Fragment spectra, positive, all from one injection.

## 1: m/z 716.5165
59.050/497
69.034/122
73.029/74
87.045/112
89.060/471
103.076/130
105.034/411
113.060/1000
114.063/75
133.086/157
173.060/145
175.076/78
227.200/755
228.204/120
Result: Low-mass fragments fit 113.060 C6H9O2+, 103.076 C5H11O2+, 89.060 C4H9O2+, 87.045 C4H7O2+, 73.029 C3H5O2+, 69.034 C4H5O+, 59.050 C3H7O+. No formula scored well. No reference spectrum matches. Observed at 1327 s.

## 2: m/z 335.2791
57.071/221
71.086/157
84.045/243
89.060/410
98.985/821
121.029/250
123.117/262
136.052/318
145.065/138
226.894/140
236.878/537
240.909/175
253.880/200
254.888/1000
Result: Low-mass fragments fit 123.117 C9H15+, 89.060 C4H9O2+, 84.045 C4H6NO+, 71.086 C5H11+. No formula scored well. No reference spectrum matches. Observed at 1334 s.

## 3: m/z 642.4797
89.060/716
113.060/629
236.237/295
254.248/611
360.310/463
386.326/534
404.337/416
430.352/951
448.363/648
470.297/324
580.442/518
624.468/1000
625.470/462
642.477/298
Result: Low-mass fragments fit 113.060 C6H9O2+, 89.060 C4H9O2+. No formula scored well. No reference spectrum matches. Observed at 1334 s.

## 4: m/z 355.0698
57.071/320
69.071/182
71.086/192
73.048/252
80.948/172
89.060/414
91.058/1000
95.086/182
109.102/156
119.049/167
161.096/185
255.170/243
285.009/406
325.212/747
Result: Low-mass fragments fit 109.102 C8H13+, 95.086 C7H11+, 89.060 C4H9O2+, 71.086 C5H11+, 69.071 C5H9+. No formula scored well. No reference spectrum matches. Observed at 1332 s.

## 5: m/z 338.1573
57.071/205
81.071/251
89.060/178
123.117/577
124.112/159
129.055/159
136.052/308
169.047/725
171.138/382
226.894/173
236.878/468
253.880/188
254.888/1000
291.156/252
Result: Low-mass fragments fit 129.055 C6H9O3+, 124.112 C8H14N+, 123.117 C9H15+, 89.060 C4H9O2+, 81.071 C6H9+, 57.071 C4H9+. No formula scored well. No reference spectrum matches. Observed at 1341 s.

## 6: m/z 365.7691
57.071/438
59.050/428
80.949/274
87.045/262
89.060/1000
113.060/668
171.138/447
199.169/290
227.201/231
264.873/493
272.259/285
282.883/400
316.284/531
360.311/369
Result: Low-mass fragments fit 113.060 C6H9O2+, 89.060 C4H9O2+, 87.045 C4H7O2+, 59.050 C3H7O+, 57.071 C4H9+. No formula scored well. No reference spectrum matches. Observed at 1326 s.

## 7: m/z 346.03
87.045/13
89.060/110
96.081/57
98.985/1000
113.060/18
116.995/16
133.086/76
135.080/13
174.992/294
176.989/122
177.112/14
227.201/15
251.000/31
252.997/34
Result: Low-mass fragments fit 96.081 C6H10N+, 89.060 C4H9O2+. No formula scored well. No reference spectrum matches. Observed at 1340 s.

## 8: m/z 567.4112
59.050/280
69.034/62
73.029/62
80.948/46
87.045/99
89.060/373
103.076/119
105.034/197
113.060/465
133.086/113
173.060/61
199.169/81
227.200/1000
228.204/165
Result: Low-mass fragments fit 113.060 C6H9O2+, 103.076 C5H11O2+, 89.060 C4H9O2+, 87.045 C4H7O2+, 73.029 C3H5O2+, 69.034 C4H5O+, 59.050 C3H7O+. No formula scored well. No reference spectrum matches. Observed at 1332 s.

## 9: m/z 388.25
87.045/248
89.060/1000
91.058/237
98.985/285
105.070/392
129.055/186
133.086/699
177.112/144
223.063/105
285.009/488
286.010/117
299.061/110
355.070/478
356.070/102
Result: Probably not a sample metabolite as such: magnesium adduct ion, MgC14H37N4O5Na+. Estimated probability 0.85. Observed at 1326 s.

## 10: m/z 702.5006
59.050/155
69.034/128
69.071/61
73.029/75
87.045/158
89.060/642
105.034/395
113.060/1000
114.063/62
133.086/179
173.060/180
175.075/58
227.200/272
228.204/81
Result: Low-mass fragments fit 113.060 C6H9O2+, 89.060 C4H9O2+, 87.045 C4H7O2+, 73.029 C3H5O2+, 69.071 C5H9+, 69.034 C4H5O+, 59.050 C3H7O+. No formula scored well. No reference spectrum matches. Observed at 1329 s.

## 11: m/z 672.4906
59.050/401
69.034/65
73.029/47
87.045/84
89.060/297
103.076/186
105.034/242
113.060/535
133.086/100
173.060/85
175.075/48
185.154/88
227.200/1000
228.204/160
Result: Low-mass fragments fit 113.060 C6H9O2+, 103.076 C5H11O2+, 89.060 C4H9O2+, 87.045 C4H7O2+, 69.034 C4H5O+, 59.050 C3H7O+. No formula scored well. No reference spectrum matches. Observed at 1332 s.

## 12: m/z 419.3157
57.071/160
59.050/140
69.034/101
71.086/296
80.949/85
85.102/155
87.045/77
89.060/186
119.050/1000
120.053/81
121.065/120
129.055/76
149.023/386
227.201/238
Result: Low-mass fragments fit 129.055 C6H9O3+, 121.065 C8H9O+, 89.060 C4H9O2+, 87.045 C4H7O2+, 85.102 C6H13+, 71.086 C5H11+, 69.034 C4H5O+, 59.050 C3H7O+. No formula scored well. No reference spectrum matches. Observed at 1344 s.

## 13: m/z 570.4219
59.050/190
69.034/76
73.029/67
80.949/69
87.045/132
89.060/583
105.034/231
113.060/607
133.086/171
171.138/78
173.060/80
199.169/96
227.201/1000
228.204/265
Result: Low-mass fragments fit 113.060 C6H9O2+, 89.060 C4H9O2+, 87.045 C4H7O2+, 73.029 C3H5O2+, 69.034 C4H5O+, 59.050 C3H7O+. No formula scored well. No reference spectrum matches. Observed at 1334 s.

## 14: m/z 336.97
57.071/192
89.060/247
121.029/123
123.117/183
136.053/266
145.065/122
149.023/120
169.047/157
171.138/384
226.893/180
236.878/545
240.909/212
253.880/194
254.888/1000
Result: Low-mass fragments fit 123.117 C9H15+, 89.060 C4H9O2+. No formula scored well. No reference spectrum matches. Observed at 1337 s.

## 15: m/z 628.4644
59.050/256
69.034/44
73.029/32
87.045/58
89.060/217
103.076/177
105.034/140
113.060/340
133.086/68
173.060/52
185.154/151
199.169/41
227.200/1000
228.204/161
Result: Low-mass fragments fit 113.060 C6H9O2+, 103.076 C5H11O2+, 89.060 C4H9O2+, 87.045 C4H7O2+, 59.050 C3H7O+. No formula scored well. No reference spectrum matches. Observed at 1336 s.

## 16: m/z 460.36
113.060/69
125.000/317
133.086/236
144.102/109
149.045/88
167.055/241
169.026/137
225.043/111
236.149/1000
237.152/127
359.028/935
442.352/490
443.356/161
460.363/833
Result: Low-mass fragments fit 113.060 C6H9O2+. No formula scored well. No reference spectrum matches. Observed at 1328 s.

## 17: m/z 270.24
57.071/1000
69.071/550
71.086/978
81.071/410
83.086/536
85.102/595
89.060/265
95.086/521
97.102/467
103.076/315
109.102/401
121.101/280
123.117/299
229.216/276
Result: Low-mass fragments fit 69.071 C5H9+. No formula scored well. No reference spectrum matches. Observed at 1328 s.

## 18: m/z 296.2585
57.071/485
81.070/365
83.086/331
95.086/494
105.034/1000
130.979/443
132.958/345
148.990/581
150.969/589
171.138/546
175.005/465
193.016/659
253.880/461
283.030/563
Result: Low-mass fragments fit 95.086 C7H11+, 83.086 C6H11+, 81.070 C6H9+. No formula scored well. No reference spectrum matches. Observed at 1331 s.

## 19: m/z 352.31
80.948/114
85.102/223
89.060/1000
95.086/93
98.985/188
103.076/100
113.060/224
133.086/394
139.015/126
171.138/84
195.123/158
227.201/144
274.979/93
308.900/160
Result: Low-mass fragments fit 113.060 C6H9O2+, 103.076 C5H11O2+, 95.086 C7H11+, 89.060 C4H9O2+, 85.102 C6H13+. No formula scored well. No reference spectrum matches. Observed at 1333 s.

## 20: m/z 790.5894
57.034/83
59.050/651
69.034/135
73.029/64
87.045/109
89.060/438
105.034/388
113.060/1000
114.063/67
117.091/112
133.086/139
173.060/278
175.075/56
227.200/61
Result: Low-mass fragments fit 117.091 C6H13O2+, 113.060 C6H9O2+, 89.060 C4H9O2+, 87.045 C4H7O2+, 73.029 C3H5O2+, 69.034 C4H5O+, 59.050 C3H7O+, 57.034 C3H5O+. No formula scored well. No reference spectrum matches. Observed at 1338 s.

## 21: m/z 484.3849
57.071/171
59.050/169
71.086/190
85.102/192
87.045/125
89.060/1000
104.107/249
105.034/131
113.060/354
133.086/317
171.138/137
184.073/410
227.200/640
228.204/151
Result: Low-mass fragments fit 113.060 C6H9O2+, 104.107 C5H14NO+, 89.060 C4H9O2+, 87.045 C4H7O2+, 85.102 C6H13+, 71.086 C5H11+, 59.050 C3H7O+, 57.071 C4H9+. No formula scored well. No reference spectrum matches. Observed at 1331 s.

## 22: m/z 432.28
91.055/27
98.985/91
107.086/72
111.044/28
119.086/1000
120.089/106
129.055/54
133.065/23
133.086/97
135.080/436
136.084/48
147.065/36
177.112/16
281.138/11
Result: Low-mass fragments fit 119.086 C9H11+, 107.086 C8H11+. No formula scored well. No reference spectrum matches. Observed at 1326 s.

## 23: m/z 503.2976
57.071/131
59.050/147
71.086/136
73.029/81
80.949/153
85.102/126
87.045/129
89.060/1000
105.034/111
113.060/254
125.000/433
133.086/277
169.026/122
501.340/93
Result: Low-mass fragments fit 113.060 C6H9O2+, 89.060 C4H9O2+, 87.045 C4H7O2+, 85.102 C6H13+, 73.029 C3H5O2+, 71.086 C5H11+. No formula scored well. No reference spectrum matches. Observed at 1341 s.

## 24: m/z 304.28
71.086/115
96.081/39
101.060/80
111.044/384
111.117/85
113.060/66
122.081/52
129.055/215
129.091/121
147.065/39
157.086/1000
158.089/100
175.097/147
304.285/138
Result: Low-mass fragments fit 101.060 C5H9O2+, 71.086 C5H11+. No formula scored well. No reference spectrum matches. Observed at 1342 s.

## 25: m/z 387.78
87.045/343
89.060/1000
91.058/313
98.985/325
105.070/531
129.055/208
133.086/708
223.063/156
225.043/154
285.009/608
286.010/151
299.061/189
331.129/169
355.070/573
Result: Low-mass fragments fit 105.070 C8H9+, 89.060 C4H9O2+, 87.045 C4H7O2+. No formula scored well. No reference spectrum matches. Observed at 1327 s.

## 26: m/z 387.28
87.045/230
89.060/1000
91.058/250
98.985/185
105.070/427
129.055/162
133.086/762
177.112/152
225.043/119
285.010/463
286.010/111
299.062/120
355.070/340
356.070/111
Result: Low-mass fragments fit 105.070 C8H9+, 89.060 C4H9O2+, 87.045 C4H7O2+. No formula scored well. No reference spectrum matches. Observed at 1328 s.

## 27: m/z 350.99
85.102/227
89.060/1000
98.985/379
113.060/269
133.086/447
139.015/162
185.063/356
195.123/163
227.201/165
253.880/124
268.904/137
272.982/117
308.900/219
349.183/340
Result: Low-mass fragments fit 113.060 C6H9O2+, 89.060 C4H9O2+, 85.102 C6H13+. No formula scored well. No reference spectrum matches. Observed at 1345 s.

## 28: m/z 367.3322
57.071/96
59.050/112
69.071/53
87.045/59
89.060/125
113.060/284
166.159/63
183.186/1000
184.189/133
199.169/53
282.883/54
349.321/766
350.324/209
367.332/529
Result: Low-mass fragments fit 113.060 C6H9O2+, 89.060 C4H9O2+, 87.045 C4H7O2+, 69.071 C5H9+, 59.050 C3H7O+, 57.071 C4H9+. No formula scored well. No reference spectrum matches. Observed at 1338 s.

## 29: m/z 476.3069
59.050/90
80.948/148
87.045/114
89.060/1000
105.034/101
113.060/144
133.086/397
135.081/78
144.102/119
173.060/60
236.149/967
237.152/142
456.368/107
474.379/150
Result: Low-mass fragments fit 113.060 C6H9O2+, 89.060 C4H9O2+, 87.045 C4H7O2+, 59.050 C3H7O+. No formula scored well. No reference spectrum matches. Observed at 1332 s.

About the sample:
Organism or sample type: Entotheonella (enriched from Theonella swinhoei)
Acquired on: Q Exactive
Study design: Extracts of the marine sponge Theonella swinhoei (yellow chemotype) were compared with extracts of Entotheonella-enriched cell fractions obtained by differential centrifugation. The aim was to show which sponge natural products are associated with the Entotheonella symbiont.
Data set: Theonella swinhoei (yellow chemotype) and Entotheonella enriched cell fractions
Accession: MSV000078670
